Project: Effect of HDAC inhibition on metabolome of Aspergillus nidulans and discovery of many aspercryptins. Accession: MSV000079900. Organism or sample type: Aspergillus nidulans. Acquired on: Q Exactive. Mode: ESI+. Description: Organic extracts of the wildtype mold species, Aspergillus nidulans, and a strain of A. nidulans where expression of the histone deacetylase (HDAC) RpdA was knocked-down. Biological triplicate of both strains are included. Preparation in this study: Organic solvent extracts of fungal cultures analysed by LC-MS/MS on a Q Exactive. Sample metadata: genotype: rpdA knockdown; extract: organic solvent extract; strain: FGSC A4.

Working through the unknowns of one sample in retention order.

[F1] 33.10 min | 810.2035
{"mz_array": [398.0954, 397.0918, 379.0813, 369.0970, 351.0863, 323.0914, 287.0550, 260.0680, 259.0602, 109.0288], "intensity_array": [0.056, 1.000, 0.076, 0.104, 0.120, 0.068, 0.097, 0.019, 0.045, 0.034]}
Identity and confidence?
Ion C42H36NO16+, likely [2M+NH4]+ of C21H16O8; structure open. Another ion of the same compound would help confirm this. Confidence 0.89.
Peaks:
397.0918 C21H17O8+
379.0813 C21H15O7+
369.0970 C20H17O7+
351.0863 C20H15O6+
323.0914 C19H15O5+
287.0550 C15H11O6+
259.0602 C14H11O5+

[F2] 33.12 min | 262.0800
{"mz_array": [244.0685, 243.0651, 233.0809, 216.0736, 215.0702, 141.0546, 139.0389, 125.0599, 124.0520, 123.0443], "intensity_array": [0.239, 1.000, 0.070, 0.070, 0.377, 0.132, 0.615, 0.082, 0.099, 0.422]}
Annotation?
Fragments with one fitting formula: 125.0599 C7H9O2+, 123.0443 C7H7O2+. Formula: undetermined. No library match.

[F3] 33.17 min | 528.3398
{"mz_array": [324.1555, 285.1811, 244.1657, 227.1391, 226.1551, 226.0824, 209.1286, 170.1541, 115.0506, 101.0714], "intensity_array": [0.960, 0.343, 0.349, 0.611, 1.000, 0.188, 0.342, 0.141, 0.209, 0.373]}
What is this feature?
Fragments with one fitting formula: 115.0506 C4H7N2O2+, 101.0714 C4H9N2O+. Formula: undetermined. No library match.

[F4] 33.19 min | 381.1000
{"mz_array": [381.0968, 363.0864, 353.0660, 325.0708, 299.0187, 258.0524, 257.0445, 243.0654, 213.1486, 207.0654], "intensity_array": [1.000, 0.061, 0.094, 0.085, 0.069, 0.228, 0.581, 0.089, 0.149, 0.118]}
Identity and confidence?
Candidate ion formulas, none certain: C18H21O7S+ (52% of fragment height). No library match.

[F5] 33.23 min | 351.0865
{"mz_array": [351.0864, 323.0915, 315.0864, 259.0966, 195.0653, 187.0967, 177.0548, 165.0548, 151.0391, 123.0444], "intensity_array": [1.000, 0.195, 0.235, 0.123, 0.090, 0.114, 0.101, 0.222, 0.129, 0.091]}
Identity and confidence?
Composition C20H15O6+; not identified further.

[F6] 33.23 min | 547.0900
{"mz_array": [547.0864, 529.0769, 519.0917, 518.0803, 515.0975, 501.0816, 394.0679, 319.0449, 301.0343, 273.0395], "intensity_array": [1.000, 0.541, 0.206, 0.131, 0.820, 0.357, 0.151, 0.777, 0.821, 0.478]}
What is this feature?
Ion C28H19O12+, likely [M+H]+ of C28H18O12; structure open. Confidence 0.90.
Peaks:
547.0864 precursor
529.0769 C28H17O11+ (loss of H2O)
501.0816 C27H17O10+ (loss of CH2O2)
319.0449 C15H11O8+
301.0343 C15H9O7+
273.0395 C14H9O6+

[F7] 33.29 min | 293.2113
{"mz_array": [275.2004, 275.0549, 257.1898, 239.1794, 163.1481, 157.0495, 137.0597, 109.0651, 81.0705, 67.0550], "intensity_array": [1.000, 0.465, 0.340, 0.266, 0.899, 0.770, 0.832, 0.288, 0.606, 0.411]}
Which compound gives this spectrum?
Composition C18H29O3+; not identified further. Confidence 1.00.
Peaks:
239.1794 C18H23+ (loss of 3 H2O)
163.1481 C12H19+
137.0597 C8H9O2+
109.0651 C7H9O+
81.0705 C6H9+
67.0550 C5H7+

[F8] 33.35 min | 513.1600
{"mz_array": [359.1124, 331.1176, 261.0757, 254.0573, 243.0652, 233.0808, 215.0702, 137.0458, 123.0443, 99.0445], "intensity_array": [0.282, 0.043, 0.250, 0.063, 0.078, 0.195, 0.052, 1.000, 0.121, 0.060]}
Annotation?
Fragments with one fitting formula: 137.0458 C5H5N4O+, 123.0443 C7H7O2+, 99.0445 C5H7O2+. Formula: undetermined. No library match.

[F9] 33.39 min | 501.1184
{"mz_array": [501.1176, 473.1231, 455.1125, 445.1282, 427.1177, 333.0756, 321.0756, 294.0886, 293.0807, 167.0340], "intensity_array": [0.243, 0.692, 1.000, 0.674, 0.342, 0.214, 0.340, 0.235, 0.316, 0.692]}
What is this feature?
Ion formula probably C28H21O9+. Confidence 0.79.
Peaks:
501.1176 precursor
473.1231 C27H21O8+ (loss of CO)
455.1125 C27H19O7+ (loss of CH2O2)
445.1282 C26H21O7+ (loss of C2O2)
427.1177 C26H19O6+ (loss of C2H2O3)
294.0886 C18H14O4+•
293.0807 C18H13O4+
167.0340 C8H7O4+

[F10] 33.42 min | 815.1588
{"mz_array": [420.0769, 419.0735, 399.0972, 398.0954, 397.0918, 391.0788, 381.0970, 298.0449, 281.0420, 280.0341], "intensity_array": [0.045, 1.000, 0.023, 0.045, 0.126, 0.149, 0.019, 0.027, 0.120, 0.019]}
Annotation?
Composition C42H32NaO16+; not identified further. Another ion of the same compound would help confirm this.

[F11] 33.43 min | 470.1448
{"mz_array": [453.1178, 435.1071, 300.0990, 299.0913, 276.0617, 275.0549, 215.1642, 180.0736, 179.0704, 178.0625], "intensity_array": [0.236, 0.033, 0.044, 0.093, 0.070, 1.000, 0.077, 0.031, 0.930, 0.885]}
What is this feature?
Ion C24H24NO9+, likely [M+NH4]+ of C24H20O9; structure open. Confidence 0.94.
Peaks:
299.0913 C17H15O5+
179.0704 C10H11O3+
178.0625 C10H10O3+•

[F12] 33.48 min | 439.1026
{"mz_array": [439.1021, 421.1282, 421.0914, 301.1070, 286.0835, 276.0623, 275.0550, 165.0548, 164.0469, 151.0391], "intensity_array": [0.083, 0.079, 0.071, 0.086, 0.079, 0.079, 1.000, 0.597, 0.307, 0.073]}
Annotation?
Ion C23H19O9+, likely [M+H]+ of C23H18O9; structure open. Confidence 0.82.
Peaks:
439.1021 precursor
275.0550 C14H11O6+
165.0548 C9H9O3+
164.0469 C9H8O3+•
151.0391 C8H7O3+

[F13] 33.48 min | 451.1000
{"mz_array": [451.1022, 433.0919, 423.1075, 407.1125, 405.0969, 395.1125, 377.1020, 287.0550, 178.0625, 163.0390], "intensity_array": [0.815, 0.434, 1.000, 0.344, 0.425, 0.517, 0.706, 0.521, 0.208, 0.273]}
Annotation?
Mass differences fit CO to 423.1075, CO2 to 407.1125. Candidate ion formulas, none certain: C17H24O12P+ (87% of fragment height); C22H20NaO9+ (87% of fragment height). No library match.

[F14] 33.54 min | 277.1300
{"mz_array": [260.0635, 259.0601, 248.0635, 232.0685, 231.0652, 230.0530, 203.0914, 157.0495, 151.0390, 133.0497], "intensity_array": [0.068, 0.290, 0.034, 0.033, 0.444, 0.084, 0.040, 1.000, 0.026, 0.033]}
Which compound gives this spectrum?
Tentatively Triethyl citrate, CCOC(=O)CC(O)(CC(=O)OCC)C(=O)OCC or a related isomer (C12H20O7, [M+H]+). Confidence 0.65.
Candidates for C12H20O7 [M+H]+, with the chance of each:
Triethyl citrate, CCOC(=O)CC(O)(CC(=O)OCC)C(=O)OCC, p=0.42
not listed, p=0.58
Peaks:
157.0495 C7H9O4+

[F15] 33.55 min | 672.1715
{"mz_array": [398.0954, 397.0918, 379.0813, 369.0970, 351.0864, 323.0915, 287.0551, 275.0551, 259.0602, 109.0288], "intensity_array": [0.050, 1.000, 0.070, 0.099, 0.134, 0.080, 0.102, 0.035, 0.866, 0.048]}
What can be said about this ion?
Candidate ion formulas, none certain: C35H30NO13+ (91% of fragment height). If C35H30NO13+: fragment formulas: 397.0918 C21H17O8+, 379.0813 C21H15O7+, 369.0970 C20H17O7+, 351.0864 C20H15O6+, 323.0915 C19H15O5+, 287.0551 C15H11O6+, 259.0602 C14H11O5+, 109.0288 C6H5O2+. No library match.

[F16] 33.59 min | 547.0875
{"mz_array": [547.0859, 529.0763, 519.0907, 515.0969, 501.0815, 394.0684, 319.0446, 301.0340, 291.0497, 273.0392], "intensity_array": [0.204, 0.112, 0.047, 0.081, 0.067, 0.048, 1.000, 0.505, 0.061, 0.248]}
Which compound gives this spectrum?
Ion C28H19O12+, likely [M+H]+ of C28H18O12; structure open.

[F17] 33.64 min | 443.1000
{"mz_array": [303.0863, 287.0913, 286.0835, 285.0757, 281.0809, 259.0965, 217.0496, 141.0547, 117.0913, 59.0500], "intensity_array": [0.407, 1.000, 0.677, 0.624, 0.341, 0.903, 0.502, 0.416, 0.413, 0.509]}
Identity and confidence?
Fragments with one fitting formula: 141.0547 C7H9O3+, 117.0913 C6H13O2+. Candidate ion formulas, none certain: C19H23O10S+ (91% of fragment height). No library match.

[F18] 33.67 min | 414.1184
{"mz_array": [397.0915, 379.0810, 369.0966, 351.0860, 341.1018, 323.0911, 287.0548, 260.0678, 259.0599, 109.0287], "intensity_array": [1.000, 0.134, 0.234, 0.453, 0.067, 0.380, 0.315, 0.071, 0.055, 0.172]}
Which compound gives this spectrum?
Ion C21H20NO8+, likely [M+NH4]+ of C21H16O8; structure open.

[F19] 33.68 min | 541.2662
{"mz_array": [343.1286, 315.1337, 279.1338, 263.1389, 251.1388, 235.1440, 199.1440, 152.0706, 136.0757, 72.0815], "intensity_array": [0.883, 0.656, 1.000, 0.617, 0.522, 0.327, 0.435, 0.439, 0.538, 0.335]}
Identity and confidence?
Ion C28H37N4O7+, likely [M+H]+ of C28H36N4O7; structure open.

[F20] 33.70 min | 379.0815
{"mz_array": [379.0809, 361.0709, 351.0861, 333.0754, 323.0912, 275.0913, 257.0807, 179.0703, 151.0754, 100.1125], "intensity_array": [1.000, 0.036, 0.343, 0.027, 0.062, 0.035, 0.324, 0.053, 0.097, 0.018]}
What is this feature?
Composition C21H15O7+; not identified further.

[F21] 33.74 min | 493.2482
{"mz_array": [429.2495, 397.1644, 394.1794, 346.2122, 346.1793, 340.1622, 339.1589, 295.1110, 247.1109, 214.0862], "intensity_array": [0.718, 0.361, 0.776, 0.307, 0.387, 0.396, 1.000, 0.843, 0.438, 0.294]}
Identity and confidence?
Formula: undetermined. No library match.

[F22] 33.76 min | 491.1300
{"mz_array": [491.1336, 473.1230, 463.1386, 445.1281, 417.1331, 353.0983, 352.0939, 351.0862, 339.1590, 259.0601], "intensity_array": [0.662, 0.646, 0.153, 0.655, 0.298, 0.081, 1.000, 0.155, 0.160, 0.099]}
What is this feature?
Candidate ion formulas, none certain: C25H24NaO9+ (86% of fragment height). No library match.

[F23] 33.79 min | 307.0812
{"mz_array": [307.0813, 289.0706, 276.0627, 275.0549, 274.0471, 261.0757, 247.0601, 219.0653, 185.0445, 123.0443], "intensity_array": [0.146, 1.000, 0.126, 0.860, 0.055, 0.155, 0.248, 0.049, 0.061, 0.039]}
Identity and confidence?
Ion C15H15O7+, likely [M+H]+ of C15H14O7; structure open.

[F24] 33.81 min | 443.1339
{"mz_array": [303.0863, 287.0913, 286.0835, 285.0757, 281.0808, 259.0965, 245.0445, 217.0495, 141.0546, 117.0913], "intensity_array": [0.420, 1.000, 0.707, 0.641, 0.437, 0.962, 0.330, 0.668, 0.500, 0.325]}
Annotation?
Ion C23H23O9+, likely [M+H]+ of C23H22O9; structure open. Confidence 0.81.
Peaks:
303.0863 C16H15O6+
285.0757 C16H13O5+
281.0808 C17H13O4+
259.0965 C15H15O4+
245.0445 C13H9O5+
217.0495 C12H9O4+
141.0546 C7H9O3+
117.0913 C6H13O2+

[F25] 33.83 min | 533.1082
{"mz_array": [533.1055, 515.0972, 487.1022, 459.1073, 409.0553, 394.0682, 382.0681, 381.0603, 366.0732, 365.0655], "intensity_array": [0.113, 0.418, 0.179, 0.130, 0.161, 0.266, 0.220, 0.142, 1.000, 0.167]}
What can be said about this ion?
Ion C28H21O11+, likely [M+H]+ of C28H20O11; structure open.

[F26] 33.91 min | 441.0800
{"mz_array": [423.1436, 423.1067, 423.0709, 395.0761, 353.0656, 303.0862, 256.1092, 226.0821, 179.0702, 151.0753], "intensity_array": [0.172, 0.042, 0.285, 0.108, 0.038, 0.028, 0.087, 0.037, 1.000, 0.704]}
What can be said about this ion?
Mass differences fit H2O to 423.0709, CH2O2 to 395.0761. Formula: undetermined. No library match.

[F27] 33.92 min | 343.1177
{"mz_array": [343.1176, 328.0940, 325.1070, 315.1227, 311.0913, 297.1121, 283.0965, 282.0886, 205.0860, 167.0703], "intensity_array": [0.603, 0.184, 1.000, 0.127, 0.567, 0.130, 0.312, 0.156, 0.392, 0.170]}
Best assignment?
Ion C19H19O6+, likely [M+H]+ of C19H18O6; structure open. Confidence 0.86.
Peaks:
343.1176 precursor
325.1070 C19H17O5+ (loss of H2O)
315.1227 C18H19O5+ (loss of CO)
297.1121 C18H17O4+ (loss of CH2O2)
283.0965 C17H15O4+ (loss of C2H4O2)
205.0860 C12H13O3+
167.0703 C9H11O3+

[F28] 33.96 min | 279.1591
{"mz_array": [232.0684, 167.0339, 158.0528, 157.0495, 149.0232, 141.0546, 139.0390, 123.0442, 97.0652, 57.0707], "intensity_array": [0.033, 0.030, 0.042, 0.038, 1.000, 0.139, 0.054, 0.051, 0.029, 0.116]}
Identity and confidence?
[M+H]+ of C16H22O4; probably Dibutyl phthalate, CCCCOC(=O)c1ccccc1C(=O)OCCCC or a near isomer. Likely class: Benzene and substituted derivatives. Confidence 0.78.
Candidates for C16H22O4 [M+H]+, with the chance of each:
Dibutyl phthalate, CCCCOC(=O)c1ccccc1C(=O)OCCCC, p=0.78
Diisobutyl phthalate, CC(C)COC(=O)c1ccccc1C(=O)OCC(C)C, p=0.08
Dibutyl terephthalate, CCCCOC(=O)c1ccc(C(=O)OCCCC)cc1, p=0.07
not listed, p=0.07
Peaks:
149.0232 C8H5O3+
141.0546 C7H9O3+
139.0390 C7H7O3+
123.0442 C7H7O2+
57.0707 C4H9+

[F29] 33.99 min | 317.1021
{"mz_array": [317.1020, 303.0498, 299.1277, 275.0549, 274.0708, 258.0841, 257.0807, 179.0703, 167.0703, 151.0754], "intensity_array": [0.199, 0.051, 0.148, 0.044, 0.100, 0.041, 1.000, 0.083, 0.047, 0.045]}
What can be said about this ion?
Ion C17H17O6+, likely [M+H]+ of C17H16O6; structure open. Confidence 0.74.
Peaks:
317.1020 precursor
257.0807 C15H13O4+ (loss of C2H4O2)
179.0703 C10H11O3+
167.0703 C9H11O3+
151.0754 C9H11O2+

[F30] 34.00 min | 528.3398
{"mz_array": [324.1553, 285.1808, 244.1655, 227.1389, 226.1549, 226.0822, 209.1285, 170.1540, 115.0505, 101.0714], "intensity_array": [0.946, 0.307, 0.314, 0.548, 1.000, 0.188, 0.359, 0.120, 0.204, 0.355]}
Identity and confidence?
Fragments with one fitting formula: 115.0505 C4H7N2O2+, 101.0714 C4H9N2O+. Formula: undetermined. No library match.
